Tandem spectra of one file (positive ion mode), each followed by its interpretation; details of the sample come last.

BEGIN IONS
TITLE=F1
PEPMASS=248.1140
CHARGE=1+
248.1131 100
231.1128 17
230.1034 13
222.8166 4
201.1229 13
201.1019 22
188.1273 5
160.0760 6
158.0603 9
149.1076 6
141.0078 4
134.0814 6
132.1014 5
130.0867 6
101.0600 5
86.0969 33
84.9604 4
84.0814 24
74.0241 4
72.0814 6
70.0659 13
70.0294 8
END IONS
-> Neutral losses: H2O to 230.1034. Ranked ion formulas (unconfirmed): C11H14N5O2+ (score 0.82, explains 73%). Top candidate: [M+H]+ of C11H13N5O2. Assuming C11H14N5O2+: assigned ions: 230.1034 C11H12N5O+, 149.1076 C9H13N2+, 101.0600 C5H9O2+, 84.0814 C5H10N+, 74.0241 C2H4NO2+, 72.0814 C4H10N+, 70.0659 C4H8N+, 70.0294 C3H4NO+. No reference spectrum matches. Observed at 50 s.

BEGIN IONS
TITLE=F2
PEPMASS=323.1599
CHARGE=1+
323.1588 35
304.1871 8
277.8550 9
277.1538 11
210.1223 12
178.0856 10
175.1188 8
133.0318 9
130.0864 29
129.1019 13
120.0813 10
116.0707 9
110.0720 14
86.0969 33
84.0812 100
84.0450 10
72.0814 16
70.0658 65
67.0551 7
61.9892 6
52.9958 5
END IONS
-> C16H23N2O5+; most likely C16H22N2O5 as [M+H]+. No structure assigned. This scan alone may not settle the call. (p = 0.88). Observed at 124 s.
Peak assignments: 67.0551 = C5H7+; 70.0658 = C4H8N+; 72.0814 = C4H10N+; 84.0450 = C4H6NO+; 84.0812 = C5H10N+; 86.0969 = C5H12N+; 116.0707 = C5H10NO2+; 120.0813 = C8H10N+; 129.1019 = C6H13N2O+ (loss of C10H10O4); 130.0864 = C6H12NO2+ (loss of C10H11NO3); 178.0856 = C10H12NO2+ (loss of C6H11NO3); 323.1588 = C16H23N2O5+ (precursor)
Structure candidates for C16H22N2O5 [M+H]+, most likely first: Feruloyl lysine, COc1cc(C=CC(=O)NCCCCC(N)C(=O)O)ccc1O (in silico): 10%; something else: 90%

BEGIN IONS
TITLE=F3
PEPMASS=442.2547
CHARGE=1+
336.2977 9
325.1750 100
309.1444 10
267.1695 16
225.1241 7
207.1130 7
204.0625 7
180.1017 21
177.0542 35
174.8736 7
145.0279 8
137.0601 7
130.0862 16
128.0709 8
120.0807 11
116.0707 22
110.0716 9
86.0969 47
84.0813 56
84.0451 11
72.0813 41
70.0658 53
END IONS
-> By mass alone: 137.0601 C8H9O2+, 130.0862 C6H12NO2+, 128.0709 C6H10NO2+, 120.0807 C8H10N+, 116.0707 C5H10NO2+, 110.0716 C5H8N3+, 86.0969 C5H12N+, 84.0813 C5H10N+, 84.0451 C4H6NO+, 72.0813 C4H10N+, 70.0658 C4H8N+. Formula: undetermined. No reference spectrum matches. Observed at 145 s.

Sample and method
Source: Rattus norvegicus
Instrument: Q Exactive
Treatment: control diet
Material: feces
Strain: Sprague Dawley
Latitude and longitude as deposited: 42.06 N, 87.67 W
Extract: methanol-water methanol-water (1:1)
Time: time point 1
Method: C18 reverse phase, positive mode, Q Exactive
Study: ONR Primary - Stool and Plasma
Keywords: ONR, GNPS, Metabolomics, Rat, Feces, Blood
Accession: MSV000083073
